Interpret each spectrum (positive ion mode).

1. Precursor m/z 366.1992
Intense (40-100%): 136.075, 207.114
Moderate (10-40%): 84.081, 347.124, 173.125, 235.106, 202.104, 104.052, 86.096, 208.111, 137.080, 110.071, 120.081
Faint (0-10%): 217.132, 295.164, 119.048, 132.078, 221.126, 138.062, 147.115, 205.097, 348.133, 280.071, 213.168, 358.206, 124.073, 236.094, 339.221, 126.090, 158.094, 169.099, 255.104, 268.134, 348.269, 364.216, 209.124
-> Fragments with one fitting formula: 136.075 C8H10NO+, 120.081 C8H10N+, 86.096 C5H12N+, 84.081 C5H10N+. No confident formula. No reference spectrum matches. Observed at 2.4 min.

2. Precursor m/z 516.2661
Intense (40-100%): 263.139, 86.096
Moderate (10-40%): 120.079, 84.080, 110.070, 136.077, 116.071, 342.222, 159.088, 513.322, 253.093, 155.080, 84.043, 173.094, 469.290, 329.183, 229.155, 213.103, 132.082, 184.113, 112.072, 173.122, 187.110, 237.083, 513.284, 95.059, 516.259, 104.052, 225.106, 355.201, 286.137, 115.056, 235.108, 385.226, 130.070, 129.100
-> Fragments with one fitting formula: 116.071 C5H10NO2+, 110.070 C5H8N3+, 86.096 C5H12N+, 84.080 C5H10N+, 84.043 C4H6NO+. No confident formula. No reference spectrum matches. Observed at 2.5 min.

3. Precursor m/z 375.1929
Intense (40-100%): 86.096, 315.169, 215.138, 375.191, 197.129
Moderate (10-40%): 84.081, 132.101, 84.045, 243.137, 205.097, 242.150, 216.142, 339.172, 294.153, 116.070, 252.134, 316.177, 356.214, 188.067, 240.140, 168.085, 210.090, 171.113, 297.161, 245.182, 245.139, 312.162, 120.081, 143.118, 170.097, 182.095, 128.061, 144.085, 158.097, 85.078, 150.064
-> Best ion formula, uncertain: C20H27N2O5+. This scan alone may not settle the call. Estimated probability 0.63. Observed at 2.5 min.
Peak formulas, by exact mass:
  84.045 C4H6NO+
  84.081 C5H10N+
  86.096 C5H12N+
  116.070 C5H10NO2+
  120.081 C8H10N+
  132.101 C6H14NO2+
  143.118 C7H15N2O+
  158.097 C11H12N+
  171.113 C8H15N2O2+
  182.095 C13H12N+ (loss of C7H15NO5)
  205.097 C11H13N2O2+ (loss of C9H14O3)
  210.090 C14H12NO+ (loss of C6H15NO4)
  215.138 C10H19N2O3+ (loss of C10H8O2)
  243.137 C16H19O2+ (loss of C4H8N2O3)
  245.139 C12H21O5+ (loss of C8H6N2)
  252.134 C14H20O4+•
  315.169 C18H23N2O3+ (loss of C2H4O2)
  316.177 C18H24N2O3+•
  375.191 C20H27N2O5+ (precursor)

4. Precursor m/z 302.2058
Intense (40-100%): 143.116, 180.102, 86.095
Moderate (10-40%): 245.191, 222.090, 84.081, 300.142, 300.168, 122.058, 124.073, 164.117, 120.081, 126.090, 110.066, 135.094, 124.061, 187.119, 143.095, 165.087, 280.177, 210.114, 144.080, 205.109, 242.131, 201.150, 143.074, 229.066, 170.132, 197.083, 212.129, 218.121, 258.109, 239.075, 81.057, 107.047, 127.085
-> Best ion formula, uncertain: C14H28N3O4+. This scan alone may not settle the call. Some main peaks are unassigned, so the spectrum may be mixed. Observed at 2.5 min.

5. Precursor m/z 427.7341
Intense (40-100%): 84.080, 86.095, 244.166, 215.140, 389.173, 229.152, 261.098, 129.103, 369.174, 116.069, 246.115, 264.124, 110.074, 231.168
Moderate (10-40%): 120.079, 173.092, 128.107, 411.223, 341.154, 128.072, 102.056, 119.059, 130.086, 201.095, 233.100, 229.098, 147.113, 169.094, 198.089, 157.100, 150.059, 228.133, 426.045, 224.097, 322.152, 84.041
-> Fragments with one fitting formula: 173.092 C7H13N2O3+, 157.100 C12H13+, 130.086 C6H12NO2+, 129.103 C6H13N2O+, 128.107 C7H14NO+. No confident formula. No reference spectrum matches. Observed at 2.4 min.

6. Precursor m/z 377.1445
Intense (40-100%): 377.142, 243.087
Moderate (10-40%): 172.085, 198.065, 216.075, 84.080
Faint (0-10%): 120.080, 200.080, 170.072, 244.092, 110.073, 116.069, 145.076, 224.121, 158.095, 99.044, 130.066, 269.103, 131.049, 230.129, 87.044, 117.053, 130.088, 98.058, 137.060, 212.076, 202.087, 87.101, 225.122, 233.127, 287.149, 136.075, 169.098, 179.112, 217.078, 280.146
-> Fragments with one fitting formula: 145.076 C9H9N2+, 137.060 C8H9O2+, 120.080 C8H10N+, 87.044 C4H7O2+. No confident formula. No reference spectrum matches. Observed at 2.4 min.

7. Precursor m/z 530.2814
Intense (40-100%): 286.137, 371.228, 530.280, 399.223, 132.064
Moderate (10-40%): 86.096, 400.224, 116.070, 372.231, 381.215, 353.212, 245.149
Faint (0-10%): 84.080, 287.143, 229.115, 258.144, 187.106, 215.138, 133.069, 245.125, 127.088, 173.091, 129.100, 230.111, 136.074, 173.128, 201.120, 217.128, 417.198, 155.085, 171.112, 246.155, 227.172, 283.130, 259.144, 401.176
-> Fragments with one fitting formula: 173.128 C8H17N2O2+, 173.091 C7H13N2O3+, 155.085 C12H11+, 116.070 C5H10NO2+, 86.096 C5H12N+, 84.080 C5H10N+. No confident formula. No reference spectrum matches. Observed at 2.4 min.

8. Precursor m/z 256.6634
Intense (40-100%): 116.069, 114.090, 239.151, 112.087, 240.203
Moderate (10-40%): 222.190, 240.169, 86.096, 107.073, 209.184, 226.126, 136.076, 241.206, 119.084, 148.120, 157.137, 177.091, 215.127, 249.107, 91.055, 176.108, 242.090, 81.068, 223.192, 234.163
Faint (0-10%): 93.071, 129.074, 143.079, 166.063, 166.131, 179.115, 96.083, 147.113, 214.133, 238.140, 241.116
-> No confident formula. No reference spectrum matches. Observed at 2.5 min.

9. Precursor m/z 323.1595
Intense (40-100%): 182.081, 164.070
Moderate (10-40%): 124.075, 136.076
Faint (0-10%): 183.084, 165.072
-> Best ion formula, uncertain: C16H23N2O5+. Estimated probability 0.51. Observed at 2.5 min.
Peak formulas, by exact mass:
  124.075 C7H10NO+ (loss of C9H13NO4)
  136.076 C8H10NO+ (loss of C8H13NO4)
  164.070 C9H10NO2+ (loss of C7H13NO3)
  182.081 C9H12NO3+ (loss of C7H11NO2)

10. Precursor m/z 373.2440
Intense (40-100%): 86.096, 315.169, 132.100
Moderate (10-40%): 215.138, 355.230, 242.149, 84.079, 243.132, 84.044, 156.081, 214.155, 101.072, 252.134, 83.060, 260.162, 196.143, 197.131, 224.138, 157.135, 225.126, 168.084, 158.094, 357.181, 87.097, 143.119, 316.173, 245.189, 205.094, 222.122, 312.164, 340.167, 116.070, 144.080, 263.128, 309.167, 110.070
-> Best ion formula, uncertain: C17H33N4O5+. Estimated probability 0.73. Observed at 2.5 min.
Peak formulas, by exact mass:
  83.060 C4H7N2+
  84.044 C4H6NO+
  86.096 C5H12N+
  101.072 C4H9N2O+
  110.070 C5H8N3+
  116.070 C5H10NO2+
  144.080 C10H10N+
  156.081 C11H10N+
  205.094 C6H13N4O4+ (loss of C11H20O)
  214.155 C10H20N3O2+ (loss of C7H13NO3)
  215.138 C10H19N2O3+ (loss of C7H14N2O2)
  224.138 C11H18N3O2+ (loss of C6H15NO3)
  242.149 C11H20N3O3+ (loss of C6H13NO2)
  245.189 C15H23N3+•
  252.134 C14H20O4+•
  309.167 C15H23N3O4+•
Structure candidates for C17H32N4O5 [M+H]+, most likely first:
  7% Leu-Gln-Leu, CC(C)CC(N)C(=O)NC(CCC(N)=O)C(=O)NC(CC(C)C)C(=O)O
  5% Leu-Gln-Ile, CCC(C)C(NC(=O)C(CCC(N)=O)NC(=O)C(N)CC(C)C)C(=O)O
  4% Gln-Ile-Ile, CCC(C)C(NC(=O)C(NC(=O)C(N)CCC(N)=O)C(C)CC)C(=O)O
  4% Gln-Ile-Leu, CCC(C)C(NC(=O)C(N)CCC(N)=O)C(=O)NC(CC(C)C)C(=O)O
  80% not listed

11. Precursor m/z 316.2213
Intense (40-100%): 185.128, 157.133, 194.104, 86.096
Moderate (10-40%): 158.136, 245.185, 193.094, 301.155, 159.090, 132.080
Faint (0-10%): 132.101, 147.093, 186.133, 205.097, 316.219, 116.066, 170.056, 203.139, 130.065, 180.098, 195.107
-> Best ion formula, uncertain: C15H30N3O4+. This scan alone may not settle the call. Estimated probability 0.70. Observed at 2.5 min.
Peak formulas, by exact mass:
  86.096 C5H12N+
  130.065 C9H8N+ (loss of C6H22N2O4)
  132.080 C9H10N+ (loss of C6H20N2O4)
  132.101 C6H14NO2+ (loss of C9H16N2O2)
  157.133 C8H17N2O+ (loss of C7H13NO3)
  170.056 C6H8N3O3+ (loss of C9H22O)
  180.098 C5H14N3O4+ (loss of C10H16)
  185.128 C9H17N2O2+ (loss of C6H13NO2)
  203.139 C9H19N2O3+ (loss of C6H11NO)
  245.185 C12H25N2O3+ (loss of C3H5NO)
  316.219 C15H30N3O4+ (precursor)
Structure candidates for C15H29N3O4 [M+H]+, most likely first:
  7% Ile-Ala-Ile, CCC(C)C(N)C(=O)NC(C)C(=O)NC(C(=O)O)C(C)CC
  5% Ala-Ile-Ile, CCC(C)C(NC(=O)C(NC(=O)C(C)N)C(C)CC)C(=O)O
  4% Ala-Leu-Leu, CC(C)CC(NC(=O)C(CC(C)C)NC(=O)C(C)N)C(=O)O
  4% Ala-Leu-Ile, CCC(C)C(NC(=O)C(CC(C)C)NC(=O)C(C)N)C(=O)O
  3% Leu-Ala-Leu, CC(C)CC(N)C(=O)NC(C)C(=O)NC(CC(C)C)C(=O)O
  77% not listed

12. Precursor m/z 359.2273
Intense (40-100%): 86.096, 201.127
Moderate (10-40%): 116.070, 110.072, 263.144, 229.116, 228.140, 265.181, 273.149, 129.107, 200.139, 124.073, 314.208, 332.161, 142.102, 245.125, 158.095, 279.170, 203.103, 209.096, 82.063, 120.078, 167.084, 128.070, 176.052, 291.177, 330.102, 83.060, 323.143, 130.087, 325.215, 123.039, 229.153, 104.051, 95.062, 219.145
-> C16H31N4O5+; most likely C16H30N4O5 as [M+H]+. No structure assigned. This scan alone may not settle the call. Estimated probability 0.83. Observed at 2.5 min.
Peak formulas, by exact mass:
  83.060 C4H7N2+
  86.096 C5H12N+
  116.070 C5H10NO2+
  123.039 C2H7N2O4+
  124.073 C5H8N4+•
  128.070 C6H10NO2+
  130.087 C6H12NO2+
  158.095 C11H12N+
  167.084 C13H11+ (loss of C3H20N4O5)
  200.139 C9H18N3O2+ (loss of C7H13NO3)
  201.127 C14H17O+ (loss of C2H14N4O4)
  203.103 C8H15N2O4+ (loss of C8H16N2O)
  219.145 C8H19N4O3+ (loss of C8H12O2)
  229.153 C11H21N2O3+ (loss of C5H10N2O2)
  245.125 C9H17N4O4+ (loss of C7H14O)
  279.170 C15H23N2O3+ (loss of CH8N2O2)
  314.208 C15H28N3O4+ (loss of CH3NO)

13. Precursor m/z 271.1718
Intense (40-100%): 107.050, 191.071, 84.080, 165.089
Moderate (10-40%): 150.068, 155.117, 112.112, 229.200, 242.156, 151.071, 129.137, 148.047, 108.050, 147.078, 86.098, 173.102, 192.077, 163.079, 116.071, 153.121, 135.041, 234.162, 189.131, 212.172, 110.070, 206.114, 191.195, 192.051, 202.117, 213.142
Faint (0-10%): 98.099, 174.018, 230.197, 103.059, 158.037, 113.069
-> Fragments with one fitting formula: 84.080 C5H10N+. No confident formula. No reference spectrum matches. Observed at 2.4 min.

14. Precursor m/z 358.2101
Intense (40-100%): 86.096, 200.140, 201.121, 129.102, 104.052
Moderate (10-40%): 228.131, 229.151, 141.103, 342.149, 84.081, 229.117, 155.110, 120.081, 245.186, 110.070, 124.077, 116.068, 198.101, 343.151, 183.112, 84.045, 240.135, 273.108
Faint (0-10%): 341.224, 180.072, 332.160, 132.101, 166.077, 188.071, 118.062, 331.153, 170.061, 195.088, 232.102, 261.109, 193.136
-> Fragments with one fitting formula: 129.102 C6H13N2O+, 120.081 C8H10N+, 110.070 C5H8N3+, 86.096 C5H12N+, 84.081 C5H10N+. No confident formula. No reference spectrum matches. Observed at 2.5 min.

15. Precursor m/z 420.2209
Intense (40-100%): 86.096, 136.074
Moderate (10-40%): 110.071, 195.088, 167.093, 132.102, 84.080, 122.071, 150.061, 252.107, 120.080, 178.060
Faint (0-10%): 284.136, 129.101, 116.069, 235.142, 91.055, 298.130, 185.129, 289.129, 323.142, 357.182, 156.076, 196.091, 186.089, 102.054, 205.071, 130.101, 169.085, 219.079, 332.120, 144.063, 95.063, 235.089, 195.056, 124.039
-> Fragments with one fitting formula: 156.076 C6H10N3O2+, 132.102 C6H14NO2+, 120.080 C8H10N+, 110.071 C5H8N3+, 102.054 C4H8NO2+, 91.055 C7H7+, 86.096 C5H12N+, 84.080 C5H10N+. No confident formula. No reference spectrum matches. Observed at 2.4 min.

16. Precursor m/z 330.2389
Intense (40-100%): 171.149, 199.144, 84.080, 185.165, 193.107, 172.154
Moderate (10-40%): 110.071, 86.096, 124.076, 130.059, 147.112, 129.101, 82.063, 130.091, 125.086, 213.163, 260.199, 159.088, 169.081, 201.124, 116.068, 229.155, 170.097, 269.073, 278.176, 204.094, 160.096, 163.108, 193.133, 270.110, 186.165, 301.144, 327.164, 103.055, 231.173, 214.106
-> Best ion formula, uncertain: C16H32N3O4+. This scan alone may not settle the call. Observed at 2.4 min.

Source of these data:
Species: Homo sapiens
Instrument: maXis
Sample: clinical group: healthy; extract: methanol-water (1:1); method: reverse phase C18, ESI positive, maXis II; material: feces
Dataset: twin study
MassIVE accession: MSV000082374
